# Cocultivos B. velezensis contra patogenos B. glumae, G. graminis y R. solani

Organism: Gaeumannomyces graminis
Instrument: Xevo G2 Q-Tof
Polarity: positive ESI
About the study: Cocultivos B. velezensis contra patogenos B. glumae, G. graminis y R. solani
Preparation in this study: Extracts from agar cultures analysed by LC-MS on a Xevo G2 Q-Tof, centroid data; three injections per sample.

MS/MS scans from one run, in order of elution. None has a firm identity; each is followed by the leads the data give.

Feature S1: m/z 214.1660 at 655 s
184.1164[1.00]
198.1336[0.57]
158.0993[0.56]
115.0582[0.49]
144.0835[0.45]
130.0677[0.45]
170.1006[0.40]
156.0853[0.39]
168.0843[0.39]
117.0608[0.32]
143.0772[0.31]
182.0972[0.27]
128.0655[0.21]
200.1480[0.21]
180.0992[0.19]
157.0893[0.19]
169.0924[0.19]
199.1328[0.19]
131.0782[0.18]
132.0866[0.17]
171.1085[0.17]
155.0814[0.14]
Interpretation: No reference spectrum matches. Formula: undetermined.

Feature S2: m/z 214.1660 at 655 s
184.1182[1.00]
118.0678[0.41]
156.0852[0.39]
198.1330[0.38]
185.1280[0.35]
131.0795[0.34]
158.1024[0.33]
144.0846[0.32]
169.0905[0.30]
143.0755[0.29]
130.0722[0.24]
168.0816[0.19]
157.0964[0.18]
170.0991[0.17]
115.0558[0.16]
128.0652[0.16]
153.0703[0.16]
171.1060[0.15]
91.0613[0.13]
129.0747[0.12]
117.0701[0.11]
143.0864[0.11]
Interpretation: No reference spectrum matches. Formula: undetermined. Mass differences fit C4H8 to 158.1024.

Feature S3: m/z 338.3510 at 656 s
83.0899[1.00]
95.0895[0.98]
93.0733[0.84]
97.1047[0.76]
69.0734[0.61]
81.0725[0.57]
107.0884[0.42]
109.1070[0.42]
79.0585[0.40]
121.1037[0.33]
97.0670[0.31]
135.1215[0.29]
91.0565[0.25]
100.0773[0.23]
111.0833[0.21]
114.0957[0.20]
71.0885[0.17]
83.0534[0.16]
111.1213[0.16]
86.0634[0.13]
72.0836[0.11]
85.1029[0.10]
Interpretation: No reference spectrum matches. Formula: undetermined.

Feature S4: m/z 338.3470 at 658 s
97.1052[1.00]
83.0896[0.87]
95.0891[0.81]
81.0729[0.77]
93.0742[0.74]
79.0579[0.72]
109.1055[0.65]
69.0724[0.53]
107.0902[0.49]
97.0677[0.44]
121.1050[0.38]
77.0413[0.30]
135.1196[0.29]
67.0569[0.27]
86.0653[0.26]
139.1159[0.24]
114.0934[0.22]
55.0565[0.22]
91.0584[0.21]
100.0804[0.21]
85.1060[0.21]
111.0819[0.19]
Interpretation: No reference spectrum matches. Formula: undetermined. Small ions: 111.0819 C7H11O+.

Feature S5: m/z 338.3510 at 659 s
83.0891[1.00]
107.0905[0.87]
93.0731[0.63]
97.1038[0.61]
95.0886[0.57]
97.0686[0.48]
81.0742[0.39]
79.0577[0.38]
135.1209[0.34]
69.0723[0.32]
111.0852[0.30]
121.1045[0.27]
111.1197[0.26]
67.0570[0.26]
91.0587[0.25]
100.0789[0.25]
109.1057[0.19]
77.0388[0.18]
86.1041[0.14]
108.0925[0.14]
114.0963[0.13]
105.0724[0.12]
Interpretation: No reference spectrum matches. Formula: undetermined. Small ions: 77.0388 C6H5+.

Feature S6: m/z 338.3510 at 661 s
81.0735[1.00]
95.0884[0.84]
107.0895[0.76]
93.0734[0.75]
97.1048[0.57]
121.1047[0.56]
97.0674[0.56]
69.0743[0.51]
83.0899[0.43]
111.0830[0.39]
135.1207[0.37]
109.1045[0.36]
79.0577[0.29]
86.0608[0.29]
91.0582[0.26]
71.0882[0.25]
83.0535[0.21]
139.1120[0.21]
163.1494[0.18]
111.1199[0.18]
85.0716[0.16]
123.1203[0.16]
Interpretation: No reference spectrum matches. Formula: undetermined. Small ions: 86.0608 C4H8NO+.

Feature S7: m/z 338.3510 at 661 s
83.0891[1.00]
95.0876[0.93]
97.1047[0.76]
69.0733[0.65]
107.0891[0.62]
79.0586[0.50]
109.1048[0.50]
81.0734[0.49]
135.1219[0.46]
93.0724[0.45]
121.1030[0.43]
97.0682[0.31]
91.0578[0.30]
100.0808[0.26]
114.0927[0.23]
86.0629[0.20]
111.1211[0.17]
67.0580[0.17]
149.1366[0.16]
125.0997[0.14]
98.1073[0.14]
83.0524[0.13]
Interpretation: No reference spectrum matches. Formula: undetermined. Small ions: 114.0927 C6H12NO+.

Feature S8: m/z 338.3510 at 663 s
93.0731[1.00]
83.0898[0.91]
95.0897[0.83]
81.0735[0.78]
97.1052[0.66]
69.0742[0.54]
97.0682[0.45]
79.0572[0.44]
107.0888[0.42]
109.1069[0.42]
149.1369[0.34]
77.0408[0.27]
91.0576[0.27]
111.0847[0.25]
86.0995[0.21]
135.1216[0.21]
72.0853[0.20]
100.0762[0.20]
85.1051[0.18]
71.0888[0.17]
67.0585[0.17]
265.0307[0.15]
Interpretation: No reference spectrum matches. Formula: undetermined. Small ions: 100.0762 C5H10NO+.

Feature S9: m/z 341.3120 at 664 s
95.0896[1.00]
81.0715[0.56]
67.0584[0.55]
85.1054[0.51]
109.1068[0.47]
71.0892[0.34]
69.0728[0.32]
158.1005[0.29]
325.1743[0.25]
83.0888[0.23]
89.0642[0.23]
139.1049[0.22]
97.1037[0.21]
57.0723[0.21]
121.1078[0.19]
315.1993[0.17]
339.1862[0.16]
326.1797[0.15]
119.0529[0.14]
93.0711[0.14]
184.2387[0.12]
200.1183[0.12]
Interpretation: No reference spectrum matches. Formula: undetermined. Small ions: 93.0711 C7H9+.

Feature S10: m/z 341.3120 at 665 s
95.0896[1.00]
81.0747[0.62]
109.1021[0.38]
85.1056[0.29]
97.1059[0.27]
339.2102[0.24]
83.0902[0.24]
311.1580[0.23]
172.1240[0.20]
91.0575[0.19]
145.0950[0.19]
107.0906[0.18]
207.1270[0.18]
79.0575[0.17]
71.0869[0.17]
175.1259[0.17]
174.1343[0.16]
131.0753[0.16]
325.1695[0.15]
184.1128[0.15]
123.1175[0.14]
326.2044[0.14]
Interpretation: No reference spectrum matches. Formula: undetermined. Small ions: 123.1175 C9H15+, 109.1021 C8H13+.

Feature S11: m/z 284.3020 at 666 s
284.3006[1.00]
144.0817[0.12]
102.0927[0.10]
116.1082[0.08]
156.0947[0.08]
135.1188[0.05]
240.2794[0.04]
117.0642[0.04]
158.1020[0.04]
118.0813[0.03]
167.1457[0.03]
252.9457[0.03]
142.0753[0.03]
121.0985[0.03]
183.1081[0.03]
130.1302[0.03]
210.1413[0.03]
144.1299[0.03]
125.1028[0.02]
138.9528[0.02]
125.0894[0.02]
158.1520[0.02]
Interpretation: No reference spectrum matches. Formula: undetermined.

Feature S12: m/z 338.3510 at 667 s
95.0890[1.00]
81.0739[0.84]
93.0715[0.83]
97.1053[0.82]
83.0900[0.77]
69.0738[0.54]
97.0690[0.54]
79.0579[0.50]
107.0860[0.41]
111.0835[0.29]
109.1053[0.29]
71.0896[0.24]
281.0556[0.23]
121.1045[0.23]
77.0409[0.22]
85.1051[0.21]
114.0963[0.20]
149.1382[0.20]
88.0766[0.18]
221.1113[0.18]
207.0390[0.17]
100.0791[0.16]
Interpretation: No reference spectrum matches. Formula: undetermined. Small ions: 107.0860 C8H11+, 88.0766 C4H10NO+.

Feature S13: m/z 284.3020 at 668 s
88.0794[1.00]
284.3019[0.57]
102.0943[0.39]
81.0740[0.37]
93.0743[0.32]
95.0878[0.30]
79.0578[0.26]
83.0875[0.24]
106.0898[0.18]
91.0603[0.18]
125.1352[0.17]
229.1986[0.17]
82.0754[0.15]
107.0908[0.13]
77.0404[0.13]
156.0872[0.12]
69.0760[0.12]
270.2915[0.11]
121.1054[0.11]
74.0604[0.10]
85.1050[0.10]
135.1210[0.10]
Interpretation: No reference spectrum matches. Formula: undetermined. Small ions: 74.0604 C3H8NO+.

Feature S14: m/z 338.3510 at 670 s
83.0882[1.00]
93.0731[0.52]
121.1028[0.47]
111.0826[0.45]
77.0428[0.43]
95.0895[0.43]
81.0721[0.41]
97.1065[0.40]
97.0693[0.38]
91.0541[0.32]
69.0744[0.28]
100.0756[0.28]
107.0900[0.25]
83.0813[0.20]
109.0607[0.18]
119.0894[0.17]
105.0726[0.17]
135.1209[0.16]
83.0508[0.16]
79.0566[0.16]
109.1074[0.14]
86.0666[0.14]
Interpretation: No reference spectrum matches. Formula: undetermined. Small ions: 121.1028 C9H13+, 91.0541 C7H7+.

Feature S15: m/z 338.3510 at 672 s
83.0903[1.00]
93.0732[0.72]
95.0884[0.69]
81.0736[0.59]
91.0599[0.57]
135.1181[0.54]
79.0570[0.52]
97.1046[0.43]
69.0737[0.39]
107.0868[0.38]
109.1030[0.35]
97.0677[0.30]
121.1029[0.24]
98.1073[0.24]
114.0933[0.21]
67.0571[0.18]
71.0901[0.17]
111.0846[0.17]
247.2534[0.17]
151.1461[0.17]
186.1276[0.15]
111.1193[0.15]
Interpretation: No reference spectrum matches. Formula: undetermined. Small ions: 135.1181 C10H15+, 107.0868 C8H11+.

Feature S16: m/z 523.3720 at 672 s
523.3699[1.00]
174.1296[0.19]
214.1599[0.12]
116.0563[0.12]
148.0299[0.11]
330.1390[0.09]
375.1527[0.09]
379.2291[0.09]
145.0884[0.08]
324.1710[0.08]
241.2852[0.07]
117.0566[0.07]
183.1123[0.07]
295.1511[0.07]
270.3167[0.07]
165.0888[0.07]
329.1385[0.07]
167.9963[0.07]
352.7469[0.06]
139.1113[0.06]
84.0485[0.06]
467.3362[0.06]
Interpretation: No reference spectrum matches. Formula: undetermined. Small ions: 174.1296 C12H16N+.

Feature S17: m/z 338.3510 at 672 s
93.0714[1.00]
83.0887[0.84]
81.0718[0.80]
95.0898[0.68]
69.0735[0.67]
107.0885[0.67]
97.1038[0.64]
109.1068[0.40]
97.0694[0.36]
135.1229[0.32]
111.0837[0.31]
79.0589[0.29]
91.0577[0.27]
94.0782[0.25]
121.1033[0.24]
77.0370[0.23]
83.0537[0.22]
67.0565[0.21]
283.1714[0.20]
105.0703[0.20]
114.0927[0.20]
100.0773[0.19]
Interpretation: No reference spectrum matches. Formula: undetermined. Small ions: 114.0927 C6H12NO+, 105.0703 C8H9+.

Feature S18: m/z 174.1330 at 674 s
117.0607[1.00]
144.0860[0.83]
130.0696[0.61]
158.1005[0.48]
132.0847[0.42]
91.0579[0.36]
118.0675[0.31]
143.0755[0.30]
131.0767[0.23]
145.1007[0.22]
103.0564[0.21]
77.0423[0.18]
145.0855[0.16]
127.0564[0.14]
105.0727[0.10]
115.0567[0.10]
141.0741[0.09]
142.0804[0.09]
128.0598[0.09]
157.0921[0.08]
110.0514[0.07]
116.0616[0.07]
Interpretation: Tentative composition C9H20NS+. The call may need more than this one scan. Confidence 0.60.
Annotated peaks: m/z 77.0423 C3H9S+ loss of C6H11N | m/z 91.0579 C4H11S+ loss of C5H9N | m/z 130.0696 C6H12NS+ loss of C3H8 | m/z 132.0847 C6H14NS+ loss of C3H6 | m/z 144.0860 C7H14NS+ loss of C2H6 | m/z 158.1005 C8H16NS+ loss of CH4

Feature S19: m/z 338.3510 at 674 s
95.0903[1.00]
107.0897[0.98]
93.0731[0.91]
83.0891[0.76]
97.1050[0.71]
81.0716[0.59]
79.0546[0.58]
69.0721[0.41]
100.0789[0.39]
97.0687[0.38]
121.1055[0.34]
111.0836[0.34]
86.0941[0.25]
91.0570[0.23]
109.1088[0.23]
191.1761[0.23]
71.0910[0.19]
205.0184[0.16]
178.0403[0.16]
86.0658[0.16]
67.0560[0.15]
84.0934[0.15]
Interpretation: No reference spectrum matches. Formula: undetermined. Small ions: 79.0546 C6H7+.

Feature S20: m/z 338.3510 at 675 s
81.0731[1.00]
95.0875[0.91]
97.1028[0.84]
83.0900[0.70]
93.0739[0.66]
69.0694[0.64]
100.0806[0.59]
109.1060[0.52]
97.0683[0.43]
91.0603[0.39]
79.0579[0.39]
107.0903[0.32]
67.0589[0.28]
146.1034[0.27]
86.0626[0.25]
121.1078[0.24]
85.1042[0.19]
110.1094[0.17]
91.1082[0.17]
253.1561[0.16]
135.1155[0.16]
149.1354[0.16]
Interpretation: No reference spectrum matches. Formula: undetermined.

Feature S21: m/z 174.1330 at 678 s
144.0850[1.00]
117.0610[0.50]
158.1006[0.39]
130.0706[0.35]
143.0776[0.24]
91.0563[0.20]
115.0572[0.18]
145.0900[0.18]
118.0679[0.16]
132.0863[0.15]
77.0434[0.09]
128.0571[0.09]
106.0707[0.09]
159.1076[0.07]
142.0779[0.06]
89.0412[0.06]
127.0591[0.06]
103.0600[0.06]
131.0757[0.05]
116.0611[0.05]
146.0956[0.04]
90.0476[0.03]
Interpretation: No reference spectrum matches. Candidate ion formulas, none certain: C9H20NS+ 0.15. Mass differences fit C3H6 to 132.0863.

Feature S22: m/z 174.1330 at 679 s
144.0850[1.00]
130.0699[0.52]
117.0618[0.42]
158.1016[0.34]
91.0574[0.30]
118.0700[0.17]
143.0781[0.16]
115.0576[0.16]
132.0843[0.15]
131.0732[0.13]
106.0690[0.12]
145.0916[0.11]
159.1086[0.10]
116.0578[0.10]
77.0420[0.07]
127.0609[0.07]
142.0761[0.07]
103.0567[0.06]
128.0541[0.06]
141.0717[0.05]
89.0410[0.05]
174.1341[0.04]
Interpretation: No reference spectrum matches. Candidate ion formulas, none certain: C9H20NS+ 0.46. Mass differences fit C4H8 to 118.0700, C5H8 to 106.0690.
